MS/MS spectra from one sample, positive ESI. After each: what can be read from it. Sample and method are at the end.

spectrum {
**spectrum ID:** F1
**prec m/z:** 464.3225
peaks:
• '81.0701': 54 C6H9+
• '87.0442': 138 C4H7O2+
• '89.0598': 692 C4H9O2+
• '99.0442': 999 C5H7O2+
• '99.0806': 113 C6H11O+
• '117.0548': 67 C5H9O3+
• '133.0860': 348 C6H13O3+
• '149.0235': 59 C8H5O3+
• '156.1384': 83 C9H18NO+
• '177.1123': 130 C8H17O4+
• '193.0498': 186 C10H9O4+
• '195.1227': 43 C8H19O5+
• '237.0757': 96 C12H13O5+
• '429.1191': 34
}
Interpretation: Best ion formula, uncertain: C23H46NO8+. Confidence 0.57. tR 7.4 min.

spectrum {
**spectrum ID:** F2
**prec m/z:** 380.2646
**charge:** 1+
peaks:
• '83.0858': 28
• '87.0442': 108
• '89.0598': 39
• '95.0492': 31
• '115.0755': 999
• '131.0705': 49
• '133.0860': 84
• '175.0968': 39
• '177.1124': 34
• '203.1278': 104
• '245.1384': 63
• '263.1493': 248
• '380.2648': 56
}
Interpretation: Formula candidates: C18H38NO7+ 0.82. The first would be C18H34O7 as [M+NH4]+. Assuming C18H38NO7+: fragments: 263.1493 C12H23O6+, 203.1278 C10H19O4+, 133.0860 C6H13O3+, 131.0705 C6H11O3+, 115.0755 C6H11O2+, 87.0442 C4H7O2+. tR 7.3 min.

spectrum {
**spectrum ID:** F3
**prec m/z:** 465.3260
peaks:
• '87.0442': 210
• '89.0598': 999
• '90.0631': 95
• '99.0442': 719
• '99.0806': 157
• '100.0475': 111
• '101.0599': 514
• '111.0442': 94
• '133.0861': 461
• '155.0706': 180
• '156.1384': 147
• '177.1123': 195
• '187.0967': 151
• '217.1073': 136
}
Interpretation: By mass alone: 156.1384 C9H18NO+, 155.0706 C8H11O3+, 133.0861 C6H13O3+, 111.0442 C6H7O2+, 101.0599 C5H9O2+, 99.0806 C6H11O+, 99.0442 C5H7O2+, 89.0598 C4H9O2+, 87.0442 C4H7O2+. tR 7.4 min.

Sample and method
Source given for the study: environmental samples
Mass spectrometer: Q Exactive
Setting: coral reef
Material: reef water dissolved organic matter
Title: Moorea2021 Diel PearlJam Recharge
